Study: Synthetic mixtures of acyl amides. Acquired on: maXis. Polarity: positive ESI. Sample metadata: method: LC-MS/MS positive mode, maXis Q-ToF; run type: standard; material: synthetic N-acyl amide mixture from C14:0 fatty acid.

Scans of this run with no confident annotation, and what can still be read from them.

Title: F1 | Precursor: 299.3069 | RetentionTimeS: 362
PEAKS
95.086   4 C7H11+,
109.102   4,
211.207   12 C14H27O+ loss of C4H12N2,
228.233   16 C14H30NO+ loss of C4H9N,
229.237   3,
282.281   100 C18H36NO+ loss of NH3,
283.284   20,
299.307   10 precursor
Annotation: [M+H]+ of C18H38N2O; a weak lead is N-(2-aminoethyl)hexadecanamide, CCCCCCCCCCCCCCCC(=O)NCCN or something close to it.
Candidates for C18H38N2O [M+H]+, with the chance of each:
  0.57 N-(2-aminoethyl)hexadecanamide, CCCCCCCCCCCCCCCC(=O)NCCN
  0.43 something else

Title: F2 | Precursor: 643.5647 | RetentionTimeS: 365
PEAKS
95.060   6 C5H7N2+,
112.088   12 C5H10N3+,
322.286   100,
323.290   33,
344.268   9
Annotation: Ion C38H71N6O2+, likely [2M+H]+ of C19H35N3O; structure open. This ion alone may not settle the call.

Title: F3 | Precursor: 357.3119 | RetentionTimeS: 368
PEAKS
84.082   100 C5H10N+,
85.085   8,
129.103   7 C6H13N2O+,
130.087   57 C6H12NO2+,
131.089   3,
147.113   20 C6H15N2O2+,
294.280   8 C19H36NO+ loss of CH5NO2,
357.312   10 precursor
Annotation: Ion C20H41N2O3+, likely [M+H]+ of C20H40N2O3; structure open. Likely class: Carboxylic acids and derivatives.
Candidates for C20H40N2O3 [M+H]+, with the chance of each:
  0.13 N6-myristoyl lysine, CCCCCCCCCCCCCC(=O)NCCCCC(N)C(=O)O
  0.13 Lys-C14:0, CCCCCCCCCCCCCC(=O)NC(CCCCN)C(=O)O
  0.74 something else

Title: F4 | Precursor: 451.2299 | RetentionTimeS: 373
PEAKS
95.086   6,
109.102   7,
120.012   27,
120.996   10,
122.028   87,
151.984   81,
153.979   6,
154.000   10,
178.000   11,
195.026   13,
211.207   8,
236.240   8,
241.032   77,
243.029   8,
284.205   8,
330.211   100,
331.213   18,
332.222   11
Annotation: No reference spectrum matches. No formula scored well. Low-mass fragments fit 109.102 C8H13+, 95.086 C7H11+.

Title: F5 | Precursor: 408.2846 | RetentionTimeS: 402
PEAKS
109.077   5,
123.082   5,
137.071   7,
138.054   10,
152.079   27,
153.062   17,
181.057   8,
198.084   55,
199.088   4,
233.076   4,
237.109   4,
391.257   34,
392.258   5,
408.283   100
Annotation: Ion C20H39N3NaO4+, likely [M+Na]+ of C20H39N3O4; structure open.

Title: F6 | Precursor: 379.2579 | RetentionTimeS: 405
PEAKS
123.046   6,
123.082   5 C8H11O+,
124.038   10 C4H7NNaO2+,
151.049   39 C5H8N2NaO2+,
152.033   23 C5H7NNaO3+,
169.059   26 C5H10N2NaO3+,
209.075   4,
251.081   4,
362.231   12 C19H33NNaO4+ loss of NH3,
363.240   4,
377.151   4,
377.239   4,
379.260   100 precursor
Annotation: [M+Na]+ of C19H36N2O4; a weak lead is Gln-C14:0, CCCCCCCCCCCCCC(=O)NC(CCC(N)=O)C(=O)O or something close to it. Likely class: Carboxylic acids and derivatives. This ion alone may not settle the call.

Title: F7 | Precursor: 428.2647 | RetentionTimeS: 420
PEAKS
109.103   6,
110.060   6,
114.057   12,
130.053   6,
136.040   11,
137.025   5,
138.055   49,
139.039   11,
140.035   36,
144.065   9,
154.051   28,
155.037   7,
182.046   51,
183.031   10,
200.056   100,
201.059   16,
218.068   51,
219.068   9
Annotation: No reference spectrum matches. No formula scored well. Low-mass fragments fit 154.051 C7H8NO3+, 140.035 C6H6NO3+, 138.055 C7H8NO2+, 110.060 C6H8NO+.

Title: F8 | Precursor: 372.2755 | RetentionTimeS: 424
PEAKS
98.061   47 C5H8NO+,
116.071   28 C5H10NO2+,
130.051   3,
144.066   100 C6H10NO3+,
145.068   5,
162.077   41 C6H12NO4+
Annotation: Ion C20H38NO5+, likely [M+H]+ of C20H37NO5; structure open. Likely class: Fatty Acyls.
Candidates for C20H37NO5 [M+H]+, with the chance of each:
  0.11 aminoadipic-acid-C14:0, CCCCCCCCCCCCCC(=O)NC(CCCC(=O)O)C(=O)O (in silico)
  0.89 something else
